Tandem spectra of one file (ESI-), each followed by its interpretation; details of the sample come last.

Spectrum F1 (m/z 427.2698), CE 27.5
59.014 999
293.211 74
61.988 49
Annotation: Best ion formula, uncertain: C23H39O7-. (p = 0.68).
Assigned peaks: 59.014 = C2H3O2-

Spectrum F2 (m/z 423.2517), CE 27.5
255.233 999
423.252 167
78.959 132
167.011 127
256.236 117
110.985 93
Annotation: [M-H]- of C20H41O7P; a weak lead is CCCCCCCCCCCCCCCC(=O)OCC(O)COP(=O)(O)OC or something close to it. Class: Glycerophospholipids. (p = 0.56).
Candidates for C20H41O7P [M-H]-, with the chance of each: CCCCCCCCCCCCCCCC(=O)OCC(O)COP(=O)(O)OC 0.56; CCCCCCCCCCCCCCCC(=O)OC(CO)COP(=O)(O)OC (in silico) 0.04; (2-methoxy-3-phosphonooxypropyl) hexadecanoate, CCCCCCCCCCCCCCCC(=O)OCC(COP(=O)(O)O)OC 0.04; none of these 0.36
Assigned peaks: 78.959 = O3P-; 110.985 = CH4O4P-; 167.011 = C4H8O5P-; 255.233 = C16H31O2- (loss of C4H9O5P); 423.252 = precursor

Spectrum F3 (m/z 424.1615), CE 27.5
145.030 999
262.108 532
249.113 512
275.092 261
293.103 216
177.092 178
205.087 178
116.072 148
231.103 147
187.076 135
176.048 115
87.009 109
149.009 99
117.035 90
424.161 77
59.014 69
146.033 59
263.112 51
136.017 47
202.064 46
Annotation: Best ion formula, uncertain: C20H26NO9-. (p = 0.59).
Assigned peaks: 59.014 = C2H3O2-; 87.009 = C3H3O3-; 116.072 = C5H10NO2-; 117.035 = C8H5O-; 145.030 = C9H5O2-; 149.009 = C4H5O6-; 176.048 = C10H8O3-•; 177.092 = C11H13O2-; 187.076 = C12H11O2-; 205.087 = C12H13O3-; 231.103 = C14H15O3- (loss of C6H11NO6); 249.113 = C14H17O4- (loss of C6H9NO5); 262.108 = C14H16NO4- (loss of C6H10O5); 275.092 = C15H15O5- (loss of C5H11NO4); 293.103 = C15H17O6- (loss of C5H9NO3); 424.161 = precursor

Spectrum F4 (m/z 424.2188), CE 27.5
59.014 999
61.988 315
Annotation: Low-mass fragments fit 59.014 C2H3O2-. Tentative formulas, best first: C18H34NO10- (score 0.90, explains 84%).

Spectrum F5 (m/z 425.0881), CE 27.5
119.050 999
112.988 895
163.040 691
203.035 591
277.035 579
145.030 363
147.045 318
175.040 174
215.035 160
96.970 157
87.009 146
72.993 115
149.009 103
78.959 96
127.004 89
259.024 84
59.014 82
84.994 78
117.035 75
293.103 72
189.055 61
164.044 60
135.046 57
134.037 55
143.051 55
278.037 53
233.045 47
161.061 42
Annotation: Best ion formula, uncertain: C22H17O9-. (p = 0.79).
Assigned peaks: 59.014 = C2H3O2-; 72.993 = C2HO3-; 84.994 = C3HO3-; 87.009 = C3H3O3-; 112.988 = C4HO4-; 117.035 = C8H5O-; 119.050 = C8H7O-; 127.004 = C5H3O4-; 135.046 = C8H7O2-; 143.051 = C10H7O-; 145.030 = C9H5O2-; 147.045 = C9H7O2-; 149.009 = C4H5O6-; 161.061 = C10H9O2-; 163.040 = C9H7O3-; 175.040 = C10H7O3-; 203.035 = C11H7O4-; 215.035 = C12H7O4-; 277.035 = C13H9O7- (loss of C9H8O2)

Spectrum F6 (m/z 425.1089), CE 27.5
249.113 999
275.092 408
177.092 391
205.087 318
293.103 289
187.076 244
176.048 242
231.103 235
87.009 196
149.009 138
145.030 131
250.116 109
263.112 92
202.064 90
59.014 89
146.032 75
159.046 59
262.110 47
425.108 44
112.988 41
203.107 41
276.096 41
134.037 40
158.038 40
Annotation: Best ion formula, uncertain: C19H21O11-. (p = 0.83).
Assigned peaks: 59.014 = C2H3O2-; 87.009 = C3H3O3-; 112.988 = C4HO4-; 145.030 = C9H5O2-; 149.009 = C4H5O6-; 159.046 = C10H7O2-; 176.048 = C10H8O3-•; 177.092 = C11H13O2-; 187.076 = C12H11O2-; 203.107 = C13H15O2-; 205.087 = C12H13O3-; 231.103 = C14H15O3- (loss of C5H6O8); 249.113 = C14H17O4- (loss of C5H4O7); 275.092 = C15H15O5- (loss of C4H6O6); 425.108 = precursor

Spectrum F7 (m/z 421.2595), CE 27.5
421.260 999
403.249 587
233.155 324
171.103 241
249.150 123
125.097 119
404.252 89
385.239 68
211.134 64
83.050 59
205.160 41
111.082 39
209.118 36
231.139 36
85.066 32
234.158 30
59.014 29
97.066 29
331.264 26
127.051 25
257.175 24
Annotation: Ion formula C24H37O6-; adduct and structure open. (p = 1.00).
Assigned peaks: 59.014 = C2H3O2-; 83.050 = C5H7O-; 85.066 = C5H9O-; 97.066 = C6H9O-; 111.082 = C7H11O-; 125.097 = C8H13O-; 171.103 = C9H15O3-; 205.160 = C14H21O-; 209.118 = C12H17O3-; 211.134 = C12H19O3-; 231.139 = C15H19O2- (loss of C9H18O4); 233.155 = C15H21O2- (loss of C9H16O4); 249.150 = C15H21O3- (loss of C9H16O3); 331.264 = C22H35O2- (loss of C2H2O4); 385.239 = C24H33O4- (loss of 2 H2O); 421.260 = precursor

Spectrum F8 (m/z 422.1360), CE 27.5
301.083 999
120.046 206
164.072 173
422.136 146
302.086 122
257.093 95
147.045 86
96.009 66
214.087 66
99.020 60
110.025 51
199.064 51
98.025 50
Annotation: Best ion formula, uncertain: C22H20N3O6-. (p = 0.57).
Assigned peaks: 96.009 = C4H2NO2-; 98.025 = C4H4NO2-; 99.020 = C3H3N2O2-; 110.025 = C5H4NO2-; 120.046 = C7H6NO-; 147.045 = C9H7O2-; 164.072 = C9H10NO2-; 214.087 = C13H12NO2-; 257.093 = C14H13N2O3- (loss of C8H7NO3); 301.083 = C15H13N2O5- (loss of C7H7NO); 422.136 = precursor

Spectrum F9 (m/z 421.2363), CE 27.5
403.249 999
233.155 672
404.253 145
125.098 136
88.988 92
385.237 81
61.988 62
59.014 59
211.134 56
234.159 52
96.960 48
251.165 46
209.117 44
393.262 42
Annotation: Low-mass fragments fit 125.098 C8H13O-, 59.014 C2H3O2-.

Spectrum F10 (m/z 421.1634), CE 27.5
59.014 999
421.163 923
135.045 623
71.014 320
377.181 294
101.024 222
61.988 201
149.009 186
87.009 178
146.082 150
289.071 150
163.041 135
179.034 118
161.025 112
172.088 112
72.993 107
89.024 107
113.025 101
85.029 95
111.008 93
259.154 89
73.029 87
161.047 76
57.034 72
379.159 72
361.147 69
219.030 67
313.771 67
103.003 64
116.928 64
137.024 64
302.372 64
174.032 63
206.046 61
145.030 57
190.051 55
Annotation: Low-mass fragments fit 113.025 C5H5O3-, 101.024 C4H5O3-, 89.024 C3H5O3-, 87.009 C3H3O3-, 85.029 C4H5O2-, 73.029 C3H5O2-, 72.993 C2HO3-, 71.014 C3H3O2-, 59.014 C2H3O2-.

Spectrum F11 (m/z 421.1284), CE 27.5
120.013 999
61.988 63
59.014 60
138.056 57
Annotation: Low-mass fragments fit 138.056 C7H8NO2-, 59.014 C2H3O2-. Tentative formulas, best first: C16H25N2O9S- (score 0.31, explains 92%).

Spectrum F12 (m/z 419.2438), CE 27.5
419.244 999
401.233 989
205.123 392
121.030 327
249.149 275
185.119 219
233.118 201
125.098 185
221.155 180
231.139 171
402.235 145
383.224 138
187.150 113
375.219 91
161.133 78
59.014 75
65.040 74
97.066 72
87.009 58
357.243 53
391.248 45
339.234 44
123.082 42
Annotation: Likely formula C24H36O6 ([M-H]-, ion C24H35O6-). (p = 0.93).
Candidates for C24H36O6 [M-H]-, with the chance of each: O=C(O)CCCC=C1CC2CC(O)C(C=CC(O)C3COC4CCCCC4O3)C2C1 0.07; COCc1cccc(CC(O)CCC2C(O)CC(=O)C2CCCCCCC(=O)O)c1 0.04; CCc1cc(CC(O)CCC2C(O)CC(=O)C2CCCCCCC(=O)O)ccc1O 0.04; none of these 0.85
Assigned peaks: 59.014 = C2H3O2-; 65.040 = C5H5-; 87.009 = C3H3O3-; 97.066 = C6H9O-; 121.030 = C7H5O2-; 123.082 = C8H11O-; 125.098 = C8H13O-; 161.133 = C12H17-; 185.119 = C10H17O3-; 187.150 = C14H19-; 205.123 = C13H17O2-; 221.155 = C14H21O2- (loss of C10H14O4); 231.139 = C15H19O2- (loss of C9H16O4); 233.118 = C14H17O3- (loss of C10H18O3); 339.234 = C23H31O2- (loss of CH4O4); 375.219 = C22H31O5- (loss of C2H4O); 383.224 = C24H31O4- (loss of 2 H2O); 419.244 = precursor

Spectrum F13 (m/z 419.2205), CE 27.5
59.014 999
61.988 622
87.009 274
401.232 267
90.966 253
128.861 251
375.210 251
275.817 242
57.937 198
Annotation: Low-mass fragments fit 87.009 C3H3O3-, 59.014 C2H3O2-.

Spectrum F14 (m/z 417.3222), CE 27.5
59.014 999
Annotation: Low-mass fragments fit 59.014 C2H3O2-. Tentative formulas, best first: C23H45O6- (score 0.73, explains 42%).

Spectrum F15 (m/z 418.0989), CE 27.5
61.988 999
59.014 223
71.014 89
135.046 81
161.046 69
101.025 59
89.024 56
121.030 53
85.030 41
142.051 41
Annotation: Low-mass fragments fit 161.046 C6H9O5-, 101.025 C4H5O3-, 89.024 C3H5O3-, 71.014 C3H3O2-, 59.014 C2H3O2-.

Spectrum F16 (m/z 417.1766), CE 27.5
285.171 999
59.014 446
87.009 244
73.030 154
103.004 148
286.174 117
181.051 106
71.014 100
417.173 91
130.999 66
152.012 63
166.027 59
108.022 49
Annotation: Best ion formula, uncertain: C19H29O10-. (p = 0.86).
Assigned peaks: 59.014 = C2H3O2-; 71.014 = C3H3O2-; 73.030 = C3H5O2-; 87.009 = C3H3O3-; 103.004 = C3H3O4-; 130.999 = C4H3O5-; 181.051 = C9H9O4-; 285.171 = C15H25O5- (loss of C4H4O5); 417.173 = precursor

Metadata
Study organism: Pterocarpus macrocarpus
Acquired on: Q Exactive
Study: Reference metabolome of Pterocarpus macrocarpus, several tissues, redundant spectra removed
